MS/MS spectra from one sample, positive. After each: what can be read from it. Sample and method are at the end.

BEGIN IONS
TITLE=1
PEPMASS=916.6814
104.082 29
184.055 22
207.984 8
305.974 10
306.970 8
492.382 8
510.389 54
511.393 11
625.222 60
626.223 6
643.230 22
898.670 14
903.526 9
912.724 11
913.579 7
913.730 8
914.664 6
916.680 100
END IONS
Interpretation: Precursor loses H2O to 898.670. Low-mass fragments fit 104.082 C3H10N3O+. Elutes at 8.9 min.

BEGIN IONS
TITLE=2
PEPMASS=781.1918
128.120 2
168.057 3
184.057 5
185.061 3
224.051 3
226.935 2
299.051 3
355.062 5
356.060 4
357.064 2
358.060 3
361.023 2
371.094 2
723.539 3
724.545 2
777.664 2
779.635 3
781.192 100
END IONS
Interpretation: Not annotated. Elutes at 9.7 min.

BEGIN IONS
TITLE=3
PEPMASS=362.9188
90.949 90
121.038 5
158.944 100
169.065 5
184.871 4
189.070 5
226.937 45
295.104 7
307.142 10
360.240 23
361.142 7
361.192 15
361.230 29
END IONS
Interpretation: Likely inorganic or metal-containing ion. Elutes at 12.1 min.

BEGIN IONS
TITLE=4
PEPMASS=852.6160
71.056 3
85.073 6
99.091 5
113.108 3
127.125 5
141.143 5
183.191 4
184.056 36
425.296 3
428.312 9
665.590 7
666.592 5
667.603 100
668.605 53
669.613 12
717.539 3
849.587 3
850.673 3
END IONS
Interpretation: Tentative composition C48H87NO9P+. Elutes at 8.6 min.

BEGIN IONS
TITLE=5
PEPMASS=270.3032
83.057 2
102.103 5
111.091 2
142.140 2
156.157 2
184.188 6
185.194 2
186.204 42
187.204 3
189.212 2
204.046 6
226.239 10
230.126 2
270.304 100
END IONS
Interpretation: No annotation. Elutes at 11.5 min.

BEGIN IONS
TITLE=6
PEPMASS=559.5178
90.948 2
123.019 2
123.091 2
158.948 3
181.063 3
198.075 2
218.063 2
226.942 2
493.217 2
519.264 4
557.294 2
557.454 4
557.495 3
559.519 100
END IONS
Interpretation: Likely inorganic or metal-containing ion. A better scan would help confirm this. Elutes at 11.9 min.

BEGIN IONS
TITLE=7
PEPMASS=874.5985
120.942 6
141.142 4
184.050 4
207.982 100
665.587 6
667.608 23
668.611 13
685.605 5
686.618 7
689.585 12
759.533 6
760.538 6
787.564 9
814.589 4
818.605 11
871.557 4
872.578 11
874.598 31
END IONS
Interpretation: Tentative composition C48H86NNaO9P+. Another ion of the same compound would help confirm this. Elutes at 9.4 min.

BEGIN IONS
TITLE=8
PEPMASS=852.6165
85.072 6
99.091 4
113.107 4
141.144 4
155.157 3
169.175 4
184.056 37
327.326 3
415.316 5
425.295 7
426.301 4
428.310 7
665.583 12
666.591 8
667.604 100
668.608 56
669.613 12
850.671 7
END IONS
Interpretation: Tentative composition C48H87NO9P+. Elutes at 9.8 min.
Peak formulas, by exact mass: m/z 668.608 C41H83NO3P+; m/z 667.604 C45H79O3+; m/z 665.583 C38H82O6P+

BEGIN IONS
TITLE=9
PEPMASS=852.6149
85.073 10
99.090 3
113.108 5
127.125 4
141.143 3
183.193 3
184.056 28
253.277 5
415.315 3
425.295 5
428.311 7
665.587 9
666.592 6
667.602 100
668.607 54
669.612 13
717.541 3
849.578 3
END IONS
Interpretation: Tentative composition C48H87NO9P+. Elutes at 9.2 min.
Peak formulas, by exact mass: m/z 667.602 C45H79O3+; m/z 665.587 C45H77O3+

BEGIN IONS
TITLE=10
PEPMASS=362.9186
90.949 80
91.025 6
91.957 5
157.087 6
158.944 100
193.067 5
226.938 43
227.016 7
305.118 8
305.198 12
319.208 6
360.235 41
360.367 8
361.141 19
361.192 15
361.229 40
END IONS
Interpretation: Likely inorganic or metal-containing ion. Elutes at 11.4 min.

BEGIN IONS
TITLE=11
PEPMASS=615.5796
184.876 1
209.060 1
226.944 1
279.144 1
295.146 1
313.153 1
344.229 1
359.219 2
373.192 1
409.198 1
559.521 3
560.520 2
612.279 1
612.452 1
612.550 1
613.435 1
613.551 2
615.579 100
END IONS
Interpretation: Likely inorganic or metal-containing ion. A better scan would help confirm this. Elutes at 11.2 min.

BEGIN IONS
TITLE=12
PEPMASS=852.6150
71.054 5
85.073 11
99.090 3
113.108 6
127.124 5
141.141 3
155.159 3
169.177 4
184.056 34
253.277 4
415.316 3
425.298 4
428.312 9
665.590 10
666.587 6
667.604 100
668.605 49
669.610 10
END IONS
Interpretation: Tentative composition C48H87NO9P+. Elutes at 9.2 min.

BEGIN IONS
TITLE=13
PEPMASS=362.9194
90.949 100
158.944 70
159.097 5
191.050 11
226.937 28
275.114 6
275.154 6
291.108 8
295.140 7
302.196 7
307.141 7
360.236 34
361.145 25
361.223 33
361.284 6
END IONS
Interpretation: Likely inorganic or metal-containing ion. Elutes at 11.2 min.

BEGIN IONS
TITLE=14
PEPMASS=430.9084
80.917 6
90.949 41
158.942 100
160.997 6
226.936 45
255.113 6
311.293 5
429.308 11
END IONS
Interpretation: Likely inorganic or metal-containing ion. Elutes at 11.9 min.

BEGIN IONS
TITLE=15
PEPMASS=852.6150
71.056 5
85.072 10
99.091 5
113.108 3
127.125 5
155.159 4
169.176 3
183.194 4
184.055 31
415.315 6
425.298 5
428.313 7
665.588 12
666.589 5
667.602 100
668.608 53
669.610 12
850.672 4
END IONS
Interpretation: Tentative composition C48H87NO9P+. Elutes at 9.1 min.
Peak formulas, by exact mass: m/z 668.608 C41H83NO3P+; m/z 667.602 C45H79O3+; m/z 665.588 C45H77O3+; m/z 428.313 C20H47NO6P+

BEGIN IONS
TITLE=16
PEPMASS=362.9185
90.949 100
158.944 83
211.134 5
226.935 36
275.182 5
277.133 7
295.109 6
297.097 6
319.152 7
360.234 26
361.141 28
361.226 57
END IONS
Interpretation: Likely inorganic or metal-containing ion. Elutes at 11.5 min.

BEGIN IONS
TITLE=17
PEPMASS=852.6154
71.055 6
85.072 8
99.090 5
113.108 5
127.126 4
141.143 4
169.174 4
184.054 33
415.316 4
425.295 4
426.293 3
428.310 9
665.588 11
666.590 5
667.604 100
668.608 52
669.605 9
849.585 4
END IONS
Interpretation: Tentative composition C48H87NO9P+. Elutes at 9.1 min.
Peak formulas, by exact mass: m/z 668.608 C45H80O3+•; m/z 667.604 C45H79O3+; m/z 665.588 C45H77O3+

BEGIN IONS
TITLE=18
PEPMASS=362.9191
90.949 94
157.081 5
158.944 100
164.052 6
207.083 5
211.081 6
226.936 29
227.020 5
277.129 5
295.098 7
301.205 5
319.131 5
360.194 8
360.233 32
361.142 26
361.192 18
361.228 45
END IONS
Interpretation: Likely inorganic or metal-containing ion. Elutes at 12.1 min.

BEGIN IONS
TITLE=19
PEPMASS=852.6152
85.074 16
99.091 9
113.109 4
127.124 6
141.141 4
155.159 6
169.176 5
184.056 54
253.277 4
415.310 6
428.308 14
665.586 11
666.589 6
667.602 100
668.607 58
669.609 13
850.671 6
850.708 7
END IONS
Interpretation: Tentative composition C48H87NO9P+. Elutes at 9.8 min.

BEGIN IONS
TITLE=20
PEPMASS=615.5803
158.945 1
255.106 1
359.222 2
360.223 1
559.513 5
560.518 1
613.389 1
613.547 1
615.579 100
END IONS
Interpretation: Likely inorganic or metal-containing ion. A better scan would help confirm this. Elutes at 11.1 min.

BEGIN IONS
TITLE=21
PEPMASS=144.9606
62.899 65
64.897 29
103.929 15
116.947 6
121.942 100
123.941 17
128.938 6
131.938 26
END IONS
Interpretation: Likely inorganic or metal-containing ion. Elutes at 11.9 min.

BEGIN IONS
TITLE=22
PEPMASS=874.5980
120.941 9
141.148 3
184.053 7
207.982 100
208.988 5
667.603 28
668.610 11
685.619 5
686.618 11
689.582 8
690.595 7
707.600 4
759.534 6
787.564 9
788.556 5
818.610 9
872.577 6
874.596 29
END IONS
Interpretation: Tentative composition C48H86NNaO9P+. Another ion of the same compound would help confirm this. Elutes at 9.4 min.

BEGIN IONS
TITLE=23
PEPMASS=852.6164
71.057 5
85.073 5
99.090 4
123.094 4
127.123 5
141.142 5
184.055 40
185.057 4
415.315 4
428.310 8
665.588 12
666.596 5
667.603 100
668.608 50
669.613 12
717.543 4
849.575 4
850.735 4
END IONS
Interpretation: Tentative composition C48H87NO9P+. Elutes at 9.8 min.
Peak formulas, by exact mass: m/z 667.603 C45H79O3+; m/z 666.596 C41H81NO3P+; m/z 665.588 C45H77O3+

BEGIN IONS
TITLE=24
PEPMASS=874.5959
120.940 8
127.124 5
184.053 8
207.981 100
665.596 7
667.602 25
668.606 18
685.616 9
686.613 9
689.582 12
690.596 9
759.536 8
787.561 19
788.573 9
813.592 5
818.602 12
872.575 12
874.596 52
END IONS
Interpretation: Tentative composition C48H86NNaO9P+. Another ion of the same compound would help confirm this. Elutes at 9.5 min.

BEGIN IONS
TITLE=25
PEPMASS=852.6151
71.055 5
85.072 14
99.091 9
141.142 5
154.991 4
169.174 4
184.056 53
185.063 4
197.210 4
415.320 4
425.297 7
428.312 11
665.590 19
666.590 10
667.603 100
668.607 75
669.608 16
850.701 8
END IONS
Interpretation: Tentative composition C48H87NO9P+. Elutes at 9.7 min.

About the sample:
Acquired on: maXis
Run type: standard
Extract: dichloromethane-methanol (1:1)
Method: C18 reverse phase, ESI positive, maXis
Study: Sarcophyton coral samples from Palau
